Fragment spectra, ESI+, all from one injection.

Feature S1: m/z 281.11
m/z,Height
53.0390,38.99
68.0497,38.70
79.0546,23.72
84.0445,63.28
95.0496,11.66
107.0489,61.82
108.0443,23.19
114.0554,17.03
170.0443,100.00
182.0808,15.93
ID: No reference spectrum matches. Formula: undetermined. Small ions: 114.0554 C5H8NO2+, 108.0443 C6H6NO+, 107.0489 C7H7O+, 95.0496 C6H7O+, 84.0445 C4H6NO+, 79.0546 C6H7+, 68.0497 C4H6N+, 53.0390 C4H5+. Commonly read as 84.0445 (glutamate or glutamine fragment), though other structures fit. RT 7.1 min.

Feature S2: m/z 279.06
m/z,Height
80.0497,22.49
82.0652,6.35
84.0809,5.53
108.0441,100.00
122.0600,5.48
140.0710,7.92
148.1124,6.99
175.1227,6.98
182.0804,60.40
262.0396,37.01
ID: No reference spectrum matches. Formula: undetermined. Small ions: 140.0710 C7H10NO2+, 122.0600 C7H8NO+, 108.0441 C6H6NO+, 84.0809 C5H10N+, 82.0652 C5H8N+, 80.0497 C5H6N+. RT 7.1 min.

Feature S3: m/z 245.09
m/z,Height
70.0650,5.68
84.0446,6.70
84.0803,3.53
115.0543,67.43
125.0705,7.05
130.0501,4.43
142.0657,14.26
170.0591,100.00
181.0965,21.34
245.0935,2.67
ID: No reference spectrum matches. Formula: undetermined. Small ions: 125.0705 C6H9N2O+, 115.0543 C9H7+, 84.0446 C4H6NO+, 70.0650 C4H8N+. RT 7.1 min.

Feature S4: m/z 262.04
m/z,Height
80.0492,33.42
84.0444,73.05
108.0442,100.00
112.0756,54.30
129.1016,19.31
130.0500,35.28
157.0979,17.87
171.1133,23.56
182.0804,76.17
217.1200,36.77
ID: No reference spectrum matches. Formula: undetermined. Small ions: 130.0500 C5H8NO3+. RT 7.1 min.

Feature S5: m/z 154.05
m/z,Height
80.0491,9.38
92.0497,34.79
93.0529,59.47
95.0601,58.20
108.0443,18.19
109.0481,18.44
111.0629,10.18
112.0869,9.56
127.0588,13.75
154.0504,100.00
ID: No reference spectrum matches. Formula: undetermined. Small ions: 108.0443 C6H6NO+, 92.0497 C6H6N+, 80.0491 C5H6N+. RT 7.1 min.

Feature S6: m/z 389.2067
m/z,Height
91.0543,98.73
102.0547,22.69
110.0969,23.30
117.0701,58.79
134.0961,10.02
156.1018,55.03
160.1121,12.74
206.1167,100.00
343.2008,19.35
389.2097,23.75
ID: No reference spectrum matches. Formula: undetermined. Small ions: 160.1121 C11H14N+, 156.1018 C8H14NO2+, 134.0961 C9H12N+, 117.0701 C9H9+, 110.0969 C7H12N+, 102.0547 C4H8NO2+, 91.0543 C7H7+. Commonly read as 91.0543 (benzyl or tropylium), though other structures fit. RT 7.1 min.

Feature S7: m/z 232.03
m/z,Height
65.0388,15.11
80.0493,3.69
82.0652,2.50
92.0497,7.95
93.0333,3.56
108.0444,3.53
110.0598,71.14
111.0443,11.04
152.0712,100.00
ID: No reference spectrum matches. Formula: undetermined. RT 7.1 min.

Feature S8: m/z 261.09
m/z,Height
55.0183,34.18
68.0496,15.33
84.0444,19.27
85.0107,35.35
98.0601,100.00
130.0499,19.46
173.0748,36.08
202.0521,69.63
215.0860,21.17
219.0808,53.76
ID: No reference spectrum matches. Formula: undetermined. Small ions: 130.0499 C5H8NO3+, 98.0601 C5H8NO+, 84.0444 C4H6NO+, 68.0496 C4H6N+, 55.0183 C3H3O+. Commonly read as 84.0444 (glutamate or glutamine fragment), though other structures fit. RT 7.1 min.

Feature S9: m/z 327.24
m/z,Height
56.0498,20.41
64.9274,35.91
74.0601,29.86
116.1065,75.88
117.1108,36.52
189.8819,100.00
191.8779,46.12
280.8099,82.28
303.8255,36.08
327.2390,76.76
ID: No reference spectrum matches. Formula: undetermined. Small ions: 74.0601 C3H8NO+, 56.0498 C3H6N+. RT 7.1 min.

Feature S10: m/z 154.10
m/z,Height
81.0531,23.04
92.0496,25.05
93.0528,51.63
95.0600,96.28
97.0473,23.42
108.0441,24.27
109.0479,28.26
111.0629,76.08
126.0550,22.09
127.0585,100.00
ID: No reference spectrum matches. Formula: undetermined. RT 7.1 min.

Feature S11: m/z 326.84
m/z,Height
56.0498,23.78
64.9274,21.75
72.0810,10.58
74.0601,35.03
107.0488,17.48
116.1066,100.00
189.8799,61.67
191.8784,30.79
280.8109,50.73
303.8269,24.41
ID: Reads as inorganic or metal-containing ion. This scan alone may not settle the call. Estimated probability 0.78. RT 7.1 min.

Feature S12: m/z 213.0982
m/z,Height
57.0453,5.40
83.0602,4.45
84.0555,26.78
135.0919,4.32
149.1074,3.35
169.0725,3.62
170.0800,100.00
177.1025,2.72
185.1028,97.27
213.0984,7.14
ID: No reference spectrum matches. Formula: undetermined. Small ions: 84.0555 C3H6N3+, 57.0453 C2H5N2+. RT 7.1 min.

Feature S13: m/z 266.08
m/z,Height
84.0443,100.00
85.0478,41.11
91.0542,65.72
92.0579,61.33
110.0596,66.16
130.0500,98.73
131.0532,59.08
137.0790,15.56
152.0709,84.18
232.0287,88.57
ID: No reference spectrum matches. Formula: undetermined. Small ions: 152.0709 C8H10NO2+, 130.0500 C5H8NO3+, 91.0542 C7H7+, 84.0443 C4H6NO+. Commonly read as 91.0542 (benzyl or tropylium), 84.0443 (glutamate or glutamine fragment), though other structures fit. RT 7.1 min.

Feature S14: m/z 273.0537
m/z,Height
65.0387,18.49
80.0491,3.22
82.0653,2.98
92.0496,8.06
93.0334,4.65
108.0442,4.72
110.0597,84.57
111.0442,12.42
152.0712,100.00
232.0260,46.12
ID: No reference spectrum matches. Formula: undetermined. Small ions: 152.0712 C8H10NO2+, 111.0442 C6H7O2+, 110.0597 C6H8NO+, 92.0496 C6H6N+, 65.0387 C5H5+. RT 7.1 min.

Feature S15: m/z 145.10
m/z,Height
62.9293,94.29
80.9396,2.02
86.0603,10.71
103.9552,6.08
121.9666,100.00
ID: Reads as inorganic or metal-containing ion. Estimated probability 0.80. RT 7.2 min.

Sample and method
Organism: Homo sapiens
Instrument: Q Exactive
Preparation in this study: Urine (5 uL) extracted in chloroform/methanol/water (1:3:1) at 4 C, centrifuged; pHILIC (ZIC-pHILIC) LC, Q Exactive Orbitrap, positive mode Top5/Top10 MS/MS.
Extract: chloroform/methanol/water (1:3:1)
Material: urine
Method: pHILIC, Q Exactive, positive mode MS/MS
Smoking: NonSmoker
Clinical group: resistant hypertension patients
Dataset: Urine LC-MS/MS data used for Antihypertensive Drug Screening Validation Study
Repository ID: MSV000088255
